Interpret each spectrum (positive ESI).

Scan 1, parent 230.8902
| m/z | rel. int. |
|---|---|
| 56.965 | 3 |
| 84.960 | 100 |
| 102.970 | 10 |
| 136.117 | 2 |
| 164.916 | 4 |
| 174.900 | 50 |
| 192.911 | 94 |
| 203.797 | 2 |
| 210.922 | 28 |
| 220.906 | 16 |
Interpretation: Reads as inorganic or metal-containing ion. RT = 0.1 min

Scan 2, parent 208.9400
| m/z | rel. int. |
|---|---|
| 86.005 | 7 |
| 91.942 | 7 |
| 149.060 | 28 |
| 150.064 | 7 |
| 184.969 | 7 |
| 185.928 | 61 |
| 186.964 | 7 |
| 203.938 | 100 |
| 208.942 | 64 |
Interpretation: Reads as inorganic or metal-containing ion. RT = 0.1 min

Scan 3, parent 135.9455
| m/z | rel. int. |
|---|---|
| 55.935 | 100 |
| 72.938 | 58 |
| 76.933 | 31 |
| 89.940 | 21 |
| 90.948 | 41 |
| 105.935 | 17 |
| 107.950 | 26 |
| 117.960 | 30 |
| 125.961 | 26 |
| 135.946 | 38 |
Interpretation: Reads as inorganic or metal-containing ion. RT = 0.1 min

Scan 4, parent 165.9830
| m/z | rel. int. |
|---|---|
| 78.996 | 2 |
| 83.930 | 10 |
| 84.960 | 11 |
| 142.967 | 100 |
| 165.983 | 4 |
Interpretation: Reads as inorganic or metal-containing ion. RT = 0.1 min

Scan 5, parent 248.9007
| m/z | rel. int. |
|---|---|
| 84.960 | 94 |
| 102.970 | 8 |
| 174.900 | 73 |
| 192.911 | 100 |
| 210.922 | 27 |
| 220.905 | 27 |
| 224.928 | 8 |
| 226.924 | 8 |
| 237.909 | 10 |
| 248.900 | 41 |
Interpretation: Reads as inorganic or metal-containing ion. RT = 0.1 min

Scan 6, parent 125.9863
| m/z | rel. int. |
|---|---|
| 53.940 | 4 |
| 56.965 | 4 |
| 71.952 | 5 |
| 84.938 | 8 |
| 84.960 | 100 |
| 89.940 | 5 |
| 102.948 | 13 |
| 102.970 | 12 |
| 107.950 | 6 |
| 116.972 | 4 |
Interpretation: Reads as inorganic or metal-containing ion. RT = 0.1 min

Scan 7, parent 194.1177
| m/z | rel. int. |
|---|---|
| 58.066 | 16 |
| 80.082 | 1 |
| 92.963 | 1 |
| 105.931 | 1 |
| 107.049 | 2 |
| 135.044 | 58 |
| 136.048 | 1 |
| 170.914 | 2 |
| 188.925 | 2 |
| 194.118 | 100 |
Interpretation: Tentatively (4-carboxyphenyl)methyl-trimethylazanium, C[N+](C)(C)Cc1ccc(C(=O)O)cc1 (C11H16NO2, [M]+). RT = 0.0 min.
Possible structures for C11H16NO2 [M]+ (probability): (4-carboxyphenyl)methyl-trimethylazanium, C[N+](C)(C)Cc1ccc(C(=O)O)cc1, p=0.58; (3-carboxyphenyl)methyl-trimethylazanium, C[N+](C)(C)Cc1cccc(C(=O)O)c1, p=0.06; none of these, p=0.36
Peak assignments: m/z 58.066 C3H8N+; m/z 135.044 C8H7O2+; m/z 194.118 precursor

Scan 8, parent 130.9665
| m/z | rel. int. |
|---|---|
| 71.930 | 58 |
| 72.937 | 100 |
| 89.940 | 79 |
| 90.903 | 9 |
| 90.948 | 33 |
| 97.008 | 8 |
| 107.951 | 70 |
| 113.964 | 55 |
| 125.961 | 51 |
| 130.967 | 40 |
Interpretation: Reads as inorganic or metal-containing ion. RT = 0.0 min

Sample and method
Instrument: Q Exactive
Sample metadata: run type: blank
Project: ABX 3D Mouse Plates 22-28
